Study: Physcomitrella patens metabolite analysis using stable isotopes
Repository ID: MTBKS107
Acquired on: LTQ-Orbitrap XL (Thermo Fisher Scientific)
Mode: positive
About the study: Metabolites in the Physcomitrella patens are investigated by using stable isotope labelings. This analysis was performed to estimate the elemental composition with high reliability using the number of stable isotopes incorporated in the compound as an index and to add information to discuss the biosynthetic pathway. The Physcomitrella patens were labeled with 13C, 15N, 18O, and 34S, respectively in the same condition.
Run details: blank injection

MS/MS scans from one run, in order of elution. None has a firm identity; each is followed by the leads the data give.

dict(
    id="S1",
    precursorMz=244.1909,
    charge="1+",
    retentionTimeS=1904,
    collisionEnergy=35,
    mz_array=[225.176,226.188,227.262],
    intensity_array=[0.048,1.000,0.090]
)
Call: Ion formula probably C13H26NO3+. This scan alone may not settle the call. Some main peaks are unassigned, so the spectrum may be mixed.

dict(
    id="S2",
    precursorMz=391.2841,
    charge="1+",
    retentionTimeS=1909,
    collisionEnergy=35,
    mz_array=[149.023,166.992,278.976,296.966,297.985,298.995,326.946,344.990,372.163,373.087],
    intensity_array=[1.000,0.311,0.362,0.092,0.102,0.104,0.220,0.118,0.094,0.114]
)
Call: Ion formula probably C24H39O4+. Some main peaks are unassigned, so the spectrum may be mixed.

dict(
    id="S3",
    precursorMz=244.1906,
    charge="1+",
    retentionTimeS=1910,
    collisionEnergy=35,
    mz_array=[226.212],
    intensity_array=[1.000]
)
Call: Ion formula probably C13H26NO3+. This scan alone may not settle the call. Some main peaks are unassigned, so the spectrum may be mixed.

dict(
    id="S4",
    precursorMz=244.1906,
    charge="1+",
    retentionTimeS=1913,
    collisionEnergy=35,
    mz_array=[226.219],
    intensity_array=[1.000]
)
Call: Ion formula probably C13H26NO3+. This scan alone may not settle the call. Some main peaks are unassigned, so the spectrum may be mixed.

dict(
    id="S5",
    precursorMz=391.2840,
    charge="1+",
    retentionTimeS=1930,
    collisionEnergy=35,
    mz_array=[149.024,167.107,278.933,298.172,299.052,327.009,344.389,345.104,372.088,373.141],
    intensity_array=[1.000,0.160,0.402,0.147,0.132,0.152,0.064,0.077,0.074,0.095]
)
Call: Ion formula probably C24H39O4+.
Fragment ions: 167.107 = C10H15O2+; 149.024 = C8H5O3+

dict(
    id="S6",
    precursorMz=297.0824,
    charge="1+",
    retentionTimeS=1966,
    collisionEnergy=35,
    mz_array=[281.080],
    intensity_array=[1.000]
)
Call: Reads as siloxane background ion. This scan alone may not settle the call.

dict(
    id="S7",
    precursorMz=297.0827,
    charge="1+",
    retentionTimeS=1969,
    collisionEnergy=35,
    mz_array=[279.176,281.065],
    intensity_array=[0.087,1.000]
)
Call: Reads as siloxane background ion. This scan alone may not settle the call.

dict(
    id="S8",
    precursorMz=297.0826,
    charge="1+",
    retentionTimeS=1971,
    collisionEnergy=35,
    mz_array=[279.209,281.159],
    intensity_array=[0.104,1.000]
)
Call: Reads as siloxane background ion. This scan alone may not settle the call.

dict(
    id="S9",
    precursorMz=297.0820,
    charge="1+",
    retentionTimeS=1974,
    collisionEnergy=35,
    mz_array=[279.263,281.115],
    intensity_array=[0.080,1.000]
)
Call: Reads as siloxane background ion. This scan alone may not settle the call.

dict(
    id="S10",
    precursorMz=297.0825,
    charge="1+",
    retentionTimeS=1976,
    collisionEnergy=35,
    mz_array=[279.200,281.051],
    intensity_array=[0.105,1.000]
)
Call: Reads as siloxane background ion.

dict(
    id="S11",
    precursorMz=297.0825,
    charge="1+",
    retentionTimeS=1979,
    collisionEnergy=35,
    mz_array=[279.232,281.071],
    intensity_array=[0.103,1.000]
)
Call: Reads as siloxane background ion. This scan alone may not settle the call.

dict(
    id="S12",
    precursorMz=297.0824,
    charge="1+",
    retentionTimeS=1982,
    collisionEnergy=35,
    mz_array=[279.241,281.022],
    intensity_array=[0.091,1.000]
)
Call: Reads as siloxane background ion. This scan alone may not settle the call.

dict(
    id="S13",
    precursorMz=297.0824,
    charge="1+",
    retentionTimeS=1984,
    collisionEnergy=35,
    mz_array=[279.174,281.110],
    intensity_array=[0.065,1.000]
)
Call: Reads as siloxane background ion. This scan alone may not settle the call.

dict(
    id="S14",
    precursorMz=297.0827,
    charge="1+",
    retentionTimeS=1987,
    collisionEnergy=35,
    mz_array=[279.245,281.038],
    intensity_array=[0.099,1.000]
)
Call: Reads as siloxane background ion. This scan alone may not settle the call.

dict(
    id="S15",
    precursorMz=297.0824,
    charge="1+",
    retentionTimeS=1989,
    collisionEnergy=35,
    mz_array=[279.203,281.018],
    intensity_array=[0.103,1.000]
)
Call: Reads as siloxane background ion. This scan alone may not settle the call.
